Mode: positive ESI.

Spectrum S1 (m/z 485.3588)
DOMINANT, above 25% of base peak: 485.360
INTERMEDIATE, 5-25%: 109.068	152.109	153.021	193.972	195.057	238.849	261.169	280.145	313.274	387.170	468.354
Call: Ion formula probably C29H50NaO4+. This ion alone may not settle the call. RT 9.2 min.

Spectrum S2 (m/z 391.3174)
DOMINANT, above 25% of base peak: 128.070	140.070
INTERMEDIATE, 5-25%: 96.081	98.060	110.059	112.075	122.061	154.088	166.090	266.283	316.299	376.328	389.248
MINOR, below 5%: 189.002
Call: Small ions: 140.070 C7H10NO2+, 128.070 C6H10NO2+, 112.075 C6H10NO+, 98.060 C5H8NO+, 96.081 C6H10N+. RT 8.5 min.

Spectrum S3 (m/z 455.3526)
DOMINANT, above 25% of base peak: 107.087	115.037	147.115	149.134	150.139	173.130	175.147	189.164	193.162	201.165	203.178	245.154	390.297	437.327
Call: The ion is C30H47O3+. A better scan would help confirm this. RT 7.1 min.

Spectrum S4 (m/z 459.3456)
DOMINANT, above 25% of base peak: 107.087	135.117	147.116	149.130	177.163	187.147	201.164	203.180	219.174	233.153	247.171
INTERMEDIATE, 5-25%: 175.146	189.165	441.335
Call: The ion is C29H47O4+. A better scan would help confirm this. (p = 0.95). RT 6.8 min.
Peak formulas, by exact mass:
135.117: C10H15+
147.116: C11H15+
177.163: C13H21+
201.164: C15H21+
203.180: C15H23+
219.174: C15H23O+
233.153: C15H21O2+
441.335: C29H45O3+ (H2O lost)

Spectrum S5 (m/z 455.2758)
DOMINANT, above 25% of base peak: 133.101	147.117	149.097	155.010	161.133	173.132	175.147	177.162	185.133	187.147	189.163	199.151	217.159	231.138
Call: Ion formula probably C26H40NaO5+. (p = 0.52). RT 6.6 min.
Peak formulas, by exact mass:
133.101: C10H13+
147.117: C11H15+
173.132: C13H17+
175.147: C13H19+
187.147: C14H19+
189.163: C14H21+
231.138: C15H19O2+

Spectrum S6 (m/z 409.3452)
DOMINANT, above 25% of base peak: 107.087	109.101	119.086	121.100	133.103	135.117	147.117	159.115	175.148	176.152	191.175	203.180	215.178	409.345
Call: The ion is C29H45O+. RT 8.3 min.

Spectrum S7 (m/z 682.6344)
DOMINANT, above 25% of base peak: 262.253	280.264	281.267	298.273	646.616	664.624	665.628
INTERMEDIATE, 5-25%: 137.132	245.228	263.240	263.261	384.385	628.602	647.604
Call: Ion formula probably C42H84NO5+. A better scan would help confirm this. (p = 0.56). RT 8.9 min.
Peak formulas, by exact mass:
137.132: C10H17+
262.253: C18H32N+
298.273: C18H36NO2+
628.602: C42H78NO2+ (3 H2O lost)
664.624: C42H82NO4+ (H2O lost)

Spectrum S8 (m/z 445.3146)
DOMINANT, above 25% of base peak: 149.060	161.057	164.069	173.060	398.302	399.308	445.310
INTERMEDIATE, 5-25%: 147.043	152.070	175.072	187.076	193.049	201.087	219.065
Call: No annotation. RT 6.2 min.

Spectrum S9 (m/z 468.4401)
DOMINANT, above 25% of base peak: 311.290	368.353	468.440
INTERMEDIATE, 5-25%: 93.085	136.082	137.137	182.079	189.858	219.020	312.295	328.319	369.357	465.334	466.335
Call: The ion is C29H58NO3+. RT 7.5 min.

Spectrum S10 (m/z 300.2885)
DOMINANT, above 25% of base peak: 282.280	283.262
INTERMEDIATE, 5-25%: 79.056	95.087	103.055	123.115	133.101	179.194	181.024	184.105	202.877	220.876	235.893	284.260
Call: C18H38NO2+; most likely C18H37NO2 as [M+H]+. No structure assigned. (p = 0.85). RT 7.4 min.
Peak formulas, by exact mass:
133.101: C10H13+
282.280: C18H36NO+ (H2O lost)
283.262: C18H35O2+ (NH3 lost)
Ranked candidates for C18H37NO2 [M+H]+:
Palmitoylethanolamide, CCCCCCCCCCCCCCCC(=O)NCCO, p=0.28
not listed, p=0.72

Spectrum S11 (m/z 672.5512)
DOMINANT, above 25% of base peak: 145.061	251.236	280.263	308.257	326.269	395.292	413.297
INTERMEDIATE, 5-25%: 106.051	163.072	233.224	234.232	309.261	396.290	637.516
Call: C37H74N3O7+; most likely C37H70N2O7 as [M+NH4]+. No structure assigned. RT 10.0 min.

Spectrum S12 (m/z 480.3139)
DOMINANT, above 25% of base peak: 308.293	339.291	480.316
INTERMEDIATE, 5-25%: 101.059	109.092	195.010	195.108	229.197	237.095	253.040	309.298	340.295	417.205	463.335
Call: Ion formula probably C27H46NO4S+. The call may need more than this one scan. RT 6.6 min.

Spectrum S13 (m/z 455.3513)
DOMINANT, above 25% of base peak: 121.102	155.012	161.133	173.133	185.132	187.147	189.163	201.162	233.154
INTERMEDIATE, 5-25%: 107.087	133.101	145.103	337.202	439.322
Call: C30H47O3+; most likely C30H46O3 as [M+H]+. No structure assigned. RT 6.6 min.

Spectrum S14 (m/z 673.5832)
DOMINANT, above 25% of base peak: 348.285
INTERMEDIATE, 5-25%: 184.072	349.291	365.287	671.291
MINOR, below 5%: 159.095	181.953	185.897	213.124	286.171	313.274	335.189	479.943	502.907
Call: The ion is C40H78N2NaO4+. This ion alone may not settle the call. RT 7.6 min.

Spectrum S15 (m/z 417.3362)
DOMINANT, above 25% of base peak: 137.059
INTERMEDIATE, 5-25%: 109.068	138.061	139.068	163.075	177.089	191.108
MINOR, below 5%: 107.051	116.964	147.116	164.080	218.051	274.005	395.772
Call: Ion formula probably C27H45O3+. (p = 0.56). RT 7.4 min.
Peak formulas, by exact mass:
137.059: C8H9O2+
163.075: C10H11O2+

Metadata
Organism: Mus musculus
Mass spectrometer: impact
This injection: extract: methanol-water (1:1); method: C18 RP-UHPLC, Bruker Maxis Impact, positive ESI; health: healthy; material: caecum tissue
Project: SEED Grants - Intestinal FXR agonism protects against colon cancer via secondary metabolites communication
Keywords: SEED Grants, Mouse, GNPS, Metabolomics
